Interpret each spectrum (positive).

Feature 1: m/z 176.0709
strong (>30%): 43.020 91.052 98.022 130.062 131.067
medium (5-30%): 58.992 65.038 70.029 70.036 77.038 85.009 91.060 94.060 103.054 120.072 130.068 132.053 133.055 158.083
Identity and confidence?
Ion formula probably C10H10NO2+. This scan alone may not settle the call. Much of the strong signal is not assigned to this ion. Elutes at 2.5 min.

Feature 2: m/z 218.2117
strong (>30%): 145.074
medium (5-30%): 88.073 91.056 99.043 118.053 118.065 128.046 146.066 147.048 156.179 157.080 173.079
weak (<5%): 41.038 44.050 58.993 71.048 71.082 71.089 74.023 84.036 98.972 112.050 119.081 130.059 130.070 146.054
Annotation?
Ion formula probably C12H28NO2+. The call may need more than this one scan. Much of the strong signal is not assigned to this ion. The spectrum may be mixed. Elutes at 2.5 min.

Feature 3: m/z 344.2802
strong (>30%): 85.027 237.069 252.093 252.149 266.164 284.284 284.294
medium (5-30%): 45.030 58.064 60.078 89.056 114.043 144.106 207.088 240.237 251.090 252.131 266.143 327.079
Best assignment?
Ion formula probably C19H38NO4+. This scan alone may not settle the call. Much of the strong signal is not assigned to this ion. Elutes at 2.5 min.

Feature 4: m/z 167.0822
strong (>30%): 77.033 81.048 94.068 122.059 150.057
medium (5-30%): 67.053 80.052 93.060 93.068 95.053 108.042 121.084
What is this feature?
Ion formula probably C8H11N2O2+. This scan alone may not settle the call. Much of the strong signal is not assigned to this ion. Elutes at 2.6 min.

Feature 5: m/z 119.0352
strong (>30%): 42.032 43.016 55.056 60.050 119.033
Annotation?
Ion formula probably C5H3N4+. This ion alone may not settle the call. Much of the strong signal is not assigned to this ion. Elutes at 2.6 min.

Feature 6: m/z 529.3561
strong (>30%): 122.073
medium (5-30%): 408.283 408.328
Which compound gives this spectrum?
Ion C30H49N4O2S+, likely [M]+ of C30H49N4O2S; structure open. Likely class: Diazines. This scan alone may not settle the call. Elutes at 2.6 min.
Structure candidates for C30H49N4O2S [M]+, most likely first: CCCCCCCCC=CCCCCCCCC(=O)OCCc1sc[n+](Cc2cnc(C)nc2N)c1C (in silico) (11%) | none of these (89%)

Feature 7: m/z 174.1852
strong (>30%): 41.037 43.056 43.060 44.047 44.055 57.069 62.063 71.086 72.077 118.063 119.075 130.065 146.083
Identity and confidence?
Ion formula C10H24NO+; adduct and structure open. This scan alone may not settle the call. Much of the strong signal is not assigned to this ion. Elutes at 2.6 min.

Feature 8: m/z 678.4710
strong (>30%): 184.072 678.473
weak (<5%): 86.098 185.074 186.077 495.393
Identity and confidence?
Likely the lipid PC 27:1;O (C35H68NO9P, [M+H]+). Elutes at 2.6 min.
Peak assignments: 184.072: C5H15NO4P+ | 678.473: C35H69NO9P+ precursor

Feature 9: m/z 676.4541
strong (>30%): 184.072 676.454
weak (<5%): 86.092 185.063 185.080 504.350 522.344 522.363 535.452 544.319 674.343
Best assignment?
Ion C35H67NO9P+, likely [M+H]+ of C35H66NO9P; structure open. Elutes at 2.6 min.
Peak assignments: 184.072: C5H15NO4P+ | 676.454: C35H67NO9P+ precursor

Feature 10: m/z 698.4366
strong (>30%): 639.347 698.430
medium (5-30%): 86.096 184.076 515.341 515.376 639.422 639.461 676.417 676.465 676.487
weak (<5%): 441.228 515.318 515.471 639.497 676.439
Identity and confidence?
Ion formula probably C35H66NNaO9P+. This scan alone may not settle the call. Elutes at 2.6 min.

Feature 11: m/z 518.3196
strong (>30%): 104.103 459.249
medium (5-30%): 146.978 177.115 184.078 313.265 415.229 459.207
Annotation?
A weak lead: LPC 16:0, C24H50NO7P, [M+Na]+. Elutes at 2.6 min.
Peak assignments: 459.249: C21H41NaO7P+ (C3H9N lost)

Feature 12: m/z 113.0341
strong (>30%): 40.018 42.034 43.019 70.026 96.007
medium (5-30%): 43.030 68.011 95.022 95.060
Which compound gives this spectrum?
Ion formula C4H5N2O2+; adduct and structure open. This scan alone may not settle the call. Elutes at 2.6 min.

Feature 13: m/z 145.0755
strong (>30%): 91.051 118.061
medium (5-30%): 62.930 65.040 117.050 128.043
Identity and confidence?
Ion formula C9H9N2+; adduct and structure open. This scan alone may not settle the call. Much of the strong signal is not assigned to this ion. Elutes at 2.6 min.

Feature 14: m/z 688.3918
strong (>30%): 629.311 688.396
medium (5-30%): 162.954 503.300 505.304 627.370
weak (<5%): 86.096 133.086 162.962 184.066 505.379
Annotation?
Ion formula probably C33H64KNO9P+. This ion alone may not settle the call. Elutes at 2.6 min.

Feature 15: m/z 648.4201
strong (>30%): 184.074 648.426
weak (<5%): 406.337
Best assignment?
A weak lead: PS 27:0, C33H64NO10P, [M+H-H2O]+. This scan alone may not settle the call. Elutes at 2.6 min.

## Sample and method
Organism or sample type: Homo sapiens
Instrument: ABI Sciex 6600 TripleTOF
Strain: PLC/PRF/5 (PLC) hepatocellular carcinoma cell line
Genotype: wild type
Material: Cultured cells
Sample: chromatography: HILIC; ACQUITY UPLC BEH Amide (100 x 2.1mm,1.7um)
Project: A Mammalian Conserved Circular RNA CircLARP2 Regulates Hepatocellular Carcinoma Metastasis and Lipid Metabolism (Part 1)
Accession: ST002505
